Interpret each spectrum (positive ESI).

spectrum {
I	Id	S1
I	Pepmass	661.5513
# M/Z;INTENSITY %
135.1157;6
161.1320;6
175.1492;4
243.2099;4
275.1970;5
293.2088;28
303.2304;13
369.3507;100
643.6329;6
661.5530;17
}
Small ions: 161.1320 C12H17+. Tentative formulas, best first: C40H73N2O5+ (85% of fragment height). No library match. It comes off at 9.3 min.

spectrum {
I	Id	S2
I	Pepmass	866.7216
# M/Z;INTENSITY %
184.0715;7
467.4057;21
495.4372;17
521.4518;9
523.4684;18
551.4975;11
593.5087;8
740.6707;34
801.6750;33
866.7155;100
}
Best ion formula, uncertain: C55H96NO6+. It comes off at 9.8 min.
Peaks:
- 184.0715: C9H12O4+•
- 467.4057: C29H55O4+
- 495.4372: C31H59O4+
- 521.4518: C33H61O4+
- 523.4684: C33H63O4+
- 593.5087: C37H69O5+
- 801.6750: C54H89O4+ (CH7NO2 lost)
- 866.7155: C55H96NO6+ precursor

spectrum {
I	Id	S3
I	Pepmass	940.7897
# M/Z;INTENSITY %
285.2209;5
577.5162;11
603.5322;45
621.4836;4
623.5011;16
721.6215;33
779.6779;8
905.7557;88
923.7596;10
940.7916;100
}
Best ion formula, uncertain: C59H106NO7+. Class: Glycerolipids. It comes off at 9.5 min.
Peaks:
- 285.2209: C20H29O+
- 577.5162: C37H69O4+
- 603.5322: C39H71O4+
- 623.5011: C41H67O4+
- 721.6215: C44H83NO6+•
- 779.6779: C48H91O7+ (C11H15N lost)
- 905.7557: C59H101O6+ (H2O + NH3 lost)
- 940.7916: C59H106NO7+ precursor

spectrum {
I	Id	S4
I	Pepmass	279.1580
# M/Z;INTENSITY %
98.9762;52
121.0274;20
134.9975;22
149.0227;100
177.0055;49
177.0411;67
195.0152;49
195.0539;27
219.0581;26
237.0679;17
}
Likely formula C16H22O4 ([M+H]+, ion C16H23O4+). Some main peaks are unassigned, so the spectrum may be mixed. It comes off at 9.8 min.

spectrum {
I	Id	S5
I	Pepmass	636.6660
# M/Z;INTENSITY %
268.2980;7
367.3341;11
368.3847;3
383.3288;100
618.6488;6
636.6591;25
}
Best ion formula, uncertain: C42H86NO2+. This scan alone may not settle the call. Some main peaks are unassigned, so the spectrum may be mixed. It comes off at 9.3 min.

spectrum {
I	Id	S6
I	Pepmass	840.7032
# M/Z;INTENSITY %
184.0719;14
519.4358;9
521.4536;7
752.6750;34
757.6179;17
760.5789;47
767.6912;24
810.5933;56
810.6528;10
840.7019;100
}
Best ion formula, uncertain: C53H94NO6+. Class: Glycerolipids. It comes off at 9.7 min.
Peaks:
- 184.0719: C9H12O4+•
- 519.4358: C33H59O4+
- 521.4536: C33H61O4+
- 752.6750: C46H90NO6+ (C7H4 lost)
- 757.6179: C47H83NO6+•
- 767.6912: C51H91O4+ (C2H3NO2 lost)
- 810.6528: C51H88NO6+ (C2H6 lost)
- 840.7019: C53H94NO6+ precursor

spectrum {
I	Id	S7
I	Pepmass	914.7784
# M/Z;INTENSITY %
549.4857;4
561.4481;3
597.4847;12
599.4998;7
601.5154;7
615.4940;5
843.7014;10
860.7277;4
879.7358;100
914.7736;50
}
Best ion formula, uncertain: C57H104NO7+. It comes off at 9.2 min.
Peaks:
- 597.4847: C39H65O4+
- 599.4998: C39H67O4+
- 601.5154: C39H69O4+
- 615.4940: C39H67O5+
- 843.7014: C53H95O7+ (C4H9N lost)
- 860.7277: C53H98NO7+ (C4H6 lost)
- 879.7358: C57H99O6+ (H2O + NH3 lost)
- 914.7736: C57H104NO7+ precursor

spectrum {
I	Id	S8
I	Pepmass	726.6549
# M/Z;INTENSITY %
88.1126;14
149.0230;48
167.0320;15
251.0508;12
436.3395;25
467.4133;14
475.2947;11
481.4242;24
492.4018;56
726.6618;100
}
Best ion formula, uncertain: C44H88NO6+. It comes off at 9.7 min.

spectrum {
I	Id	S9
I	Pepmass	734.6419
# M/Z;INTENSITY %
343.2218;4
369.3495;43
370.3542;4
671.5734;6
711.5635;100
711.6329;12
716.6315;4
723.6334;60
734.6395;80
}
Best ion formula, uncertain: C49H84NO3+. This scan alone may not settle the call. Some main peaks are unassigned, so the spectrum may be mixed. It comes off at 9.3 min.

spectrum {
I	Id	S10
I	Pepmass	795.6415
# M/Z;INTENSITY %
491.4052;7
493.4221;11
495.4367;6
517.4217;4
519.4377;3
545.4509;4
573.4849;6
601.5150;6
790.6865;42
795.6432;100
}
Best ion formula, uncertain: C49H88NaO6+. It comes off at 9.7 min.

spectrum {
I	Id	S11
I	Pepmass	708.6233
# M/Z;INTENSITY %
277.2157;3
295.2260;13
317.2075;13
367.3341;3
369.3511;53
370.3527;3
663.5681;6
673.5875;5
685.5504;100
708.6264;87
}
Likely formula C47H78O3 ([M+NH4]+, ion C47H82NO3+). It comes off at 9.5 min.

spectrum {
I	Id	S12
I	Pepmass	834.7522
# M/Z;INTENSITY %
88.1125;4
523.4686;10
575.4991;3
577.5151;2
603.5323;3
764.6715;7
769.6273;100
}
Best ion formula, uncertain: C52H100NO6+. Some main peaks are unassigned, so the spectrum may be mixed. It comes off at 9.7 min.

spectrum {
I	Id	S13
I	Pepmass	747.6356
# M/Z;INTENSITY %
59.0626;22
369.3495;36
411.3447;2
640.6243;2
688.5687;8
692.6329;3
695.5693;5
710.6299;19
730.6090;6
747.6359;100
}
Best ion formula, uncertain: C49H83N2O3+. Another ion of the same compound would help confirm this. It comes off at 9.2 min.
Peaks:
- 688.5687: C46H74NO3+ (C3H9N lost)
- 692.6329: C47H82NO2+ (C2HNO lost)
- 730.6090: C49H80NO3+ (NH3 lost)
- 747.6359: C49H83N2O3+ precursor

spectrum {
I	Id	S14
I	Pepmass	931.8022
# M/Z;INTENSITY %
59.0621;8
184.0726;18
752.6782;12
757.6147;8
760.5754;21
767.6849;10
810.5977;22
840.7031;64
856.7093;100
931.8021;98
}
Best ion formula, uncertain: C57H107N2O7+. Another ion of the same compound would help confirm this. It comes off at 9.7 min.
Peaks:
- 184.0726: C9H12O4+•
- 752.6782: C46H90NO6+ (C11H17NO lost)
- 856.7093: C54H96O7+•
- 931.8021: C57H107N2O7+ precursor

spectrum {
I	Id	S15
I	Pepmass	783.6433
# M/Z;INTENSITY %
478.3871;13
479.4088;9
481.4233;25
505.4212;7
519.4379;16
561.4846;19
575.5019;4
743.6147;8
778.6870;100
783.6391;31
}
The ion is C48H88NaO6+. Another ion of the same compound would help confirm this. Some main peaks are unassigned, so the spectrum may be mixed. It comes off at 9.8 min.

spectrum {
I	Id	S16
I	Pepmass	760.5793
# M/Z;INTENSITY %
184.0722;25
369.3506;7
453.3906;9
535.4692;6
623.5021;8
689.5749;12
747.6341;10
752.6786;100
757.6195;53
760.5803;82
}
Best ion formula, uncertain: C42H83NO8P+. Some main peaks are unassigned, so the spectrum may be mixed. It comes off at 9.7 min.

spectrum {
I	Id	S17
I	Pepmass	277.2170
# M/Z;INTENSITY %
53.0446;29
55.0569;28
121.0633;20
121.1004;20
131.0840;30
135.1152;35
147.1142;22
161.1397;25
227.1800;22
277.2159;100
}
Best ion formula, uncertain: C18H29O2+. Some main peaks are unassigned, so the spectrum may be mixed. It comes off at 9.5 min.

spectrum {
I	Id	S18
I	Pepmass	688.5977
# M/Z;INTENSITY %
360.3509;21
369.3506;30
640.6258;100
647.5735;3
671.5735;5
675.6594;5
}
Best ion formula, uncertain: C47H78NO2+. It comes off at 9.2 min.

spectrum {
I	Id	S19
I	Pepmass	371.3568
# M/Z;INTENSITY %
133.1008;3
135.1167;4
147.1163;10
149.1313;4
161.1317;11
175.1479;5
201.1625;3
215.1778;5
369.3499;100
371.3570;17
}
Small ions: 161.1317 C12H17+, 147.1163 C11H15+. No confident formula. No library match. It comes off at 9.3 min.

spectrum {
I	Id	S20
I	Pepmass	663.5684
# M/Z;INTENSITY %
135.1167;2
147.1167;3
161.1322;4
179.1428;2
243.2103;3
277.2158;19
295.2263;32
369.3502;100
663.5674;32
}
Likely formula C45H74O3 ([M+H]+, ion C45H75O3+). Class: Steroids and steroid derivatives. It comes off at 9.5 min.
Peaks:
- 277.2158: C18H29O2+
- 295.2263: C18H31O3+
- 369.3502: C27H45+
- 663.5674: C45H75O3+ precursor
Candidates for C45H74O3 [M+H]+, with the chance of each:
- CCCCCc1oc(CCCCCCC(=O)OC2CCC3(C)C(=CCC4C3CCC3(C)C(C(C)CCCC(C)C)CCC43)C2)c(C)c1C, p=0.14
- none of these, p=0.86

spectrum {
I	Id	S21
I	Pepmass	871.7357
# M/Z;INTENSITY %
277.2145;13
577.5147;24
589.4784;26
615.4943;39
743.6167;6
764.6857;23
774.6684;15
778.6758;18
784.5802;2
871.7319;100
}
Best ion formula, uncertain: C55H99O7+. Another ion of the same compound would help confirm this. It comes off at 9.5 min.
Peaks:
- 277.2145: C18H29O2+
- 577.5147: C37H69O4+
- 589.4784: C37H65O5+
- 615.4943: C39H67O5+
- 743.6167: C47H83O6+ (C8H16O lost)
- 774.6684: C49H90O6+•
- 778.6758: C52H90O4+•
- 871.7319: C55H99O7+ precursor

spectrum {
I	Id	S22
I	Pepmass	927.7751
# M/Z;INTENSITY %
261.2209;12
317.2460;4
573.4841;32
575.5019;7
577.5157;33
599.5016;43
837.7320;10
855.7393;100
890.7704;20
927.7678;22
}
Best ion formula, uncertain: C57H103N2O7+. Another ion of the same compound would help confirm this. It comes off at 9.3 min.
Peaks:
- 261.2209: C18H29O+
- 855.7393: C55H99O6+ (C2H4N2O lost)
- 927.7678: C57H103N2O7+ precursor

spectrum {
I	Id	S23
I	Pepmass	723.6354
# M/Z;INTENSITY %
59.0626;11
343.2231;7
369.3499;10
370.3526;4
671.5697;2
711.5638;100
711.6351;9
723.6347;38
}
Best ion formula, uncertain: C47H83N2O3+. Another ion of the same compound would help confirm this. Some main peaks are unassigned, so the spectrum may be mixed. It comes off at 9.3 min.

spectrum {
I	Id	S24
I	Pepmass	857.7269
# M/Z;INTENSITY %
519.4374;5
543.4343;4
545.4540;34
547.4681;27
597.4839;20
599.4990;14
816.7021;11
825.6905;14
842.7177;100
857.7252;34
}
Best ion formula, uncertain: C53H97N2O6+. Another ion of the same compound would help confirm this. It comes off at 9.8 min.

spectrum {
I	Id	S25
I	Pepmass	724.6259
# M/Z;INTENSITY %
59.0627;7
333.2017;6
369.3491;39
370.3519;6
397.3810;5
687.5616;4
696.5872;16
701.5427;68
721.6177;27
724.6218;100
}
Best ion formula, uncertain: C47H82NO4+. It comes off at 9.1 min.

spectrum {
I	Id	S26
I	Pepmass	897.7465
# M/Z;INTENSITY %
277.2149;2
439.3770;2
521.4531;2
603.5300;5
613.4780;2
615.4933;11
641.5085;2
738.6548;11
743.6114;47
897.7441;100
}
[M+Na]+ of C55H102O7; a weak lead is CCCCCC=CCC=CCCCCCCCC(=O)OCC(CO)OC(=O)CCCCCC(CCCCCCCCCCC)OC(=O)CCCCCCCCCCCCCCC or something close to it. Another ion of the same compound would help confirm this. It comes off at 9.6 min.
Peaks:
- 613.4780: C37H66NaO5+
- 897.7441: C55H102NaO7+ precursor

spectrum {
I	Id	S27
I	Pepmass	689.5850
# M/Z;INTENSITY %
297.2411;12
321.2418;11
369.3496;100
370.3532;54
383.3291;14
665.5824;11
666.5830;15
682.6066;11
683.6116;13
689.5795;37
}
Likely formula C47H76O3 ([M+H]+, ion C47H77O3+). Class: Steroids and steroid derivatives. It comes off at 9.7 min.
Peaks:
- 297.2411: C18H33O3+
- 321.2418: C20H33O3+
- 369.3496: C27H45+
- 383.3291: C27H43O+
- 689.5795: C47H77O3+ precursor
Candidates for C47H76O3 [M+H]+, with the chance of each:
- CC=Cc1oc(CCCCCCCCCCC(=O)OC2CCC3(C)C(=CCC4C3CCC3(C)C(C(C)CCCC(C)C)CCC43)C2)c(C)c1C, p=0.15
- CCCc1oc(C=CCCCCCCCCC(=O)OC2CCC3(C)C(=CCC4C3CCC3(C)C(C(C)CCCC(C)C)CCC43)C2)c(C)c1C, p=0.05
- none of these, p=0.80

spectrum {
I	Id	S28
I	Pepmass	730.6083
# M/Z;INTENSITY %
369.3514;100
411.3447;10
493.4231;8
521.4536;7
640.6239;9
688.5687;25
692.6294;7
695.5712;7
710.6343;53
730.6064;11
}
Best ion formula, uncertain: C49H80NO3+. It comes off at 9.2 min.
Peaks:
- 369.3514: C27H45+
- 688.5687: C46H74NO3+ (C3H6 lost)
- 695.5712: C49H75O2+ (H2O + NH3 lost)
- 730.6064: C49H80NO3+ precursor

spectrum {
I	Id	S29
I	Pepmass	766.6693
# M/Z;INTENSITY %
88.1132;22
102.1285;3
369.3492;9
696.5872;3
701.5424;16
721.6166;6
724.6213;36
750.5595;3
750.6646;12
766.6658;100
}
Precursor loses C3H6 to 724.6213, C2H7N to 721.6166. Small ions: 102.1285 C6H16N+. No confident formula. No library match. It comes off at 9.1 min.

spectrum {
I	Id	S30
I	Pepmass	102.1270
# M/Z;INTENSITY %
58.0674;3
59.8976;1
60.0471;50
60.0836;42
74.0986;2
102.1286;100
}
Best ion formula, uncertain: C6H16N+. It comes off at 9.8 min.

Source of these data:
Species: Homo sapiens
Material: plasma
Study: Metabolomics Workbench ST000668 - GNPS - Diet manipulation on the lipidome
Keywords: Metabolomics Workbench, ST000668, MS analysis
MassIVE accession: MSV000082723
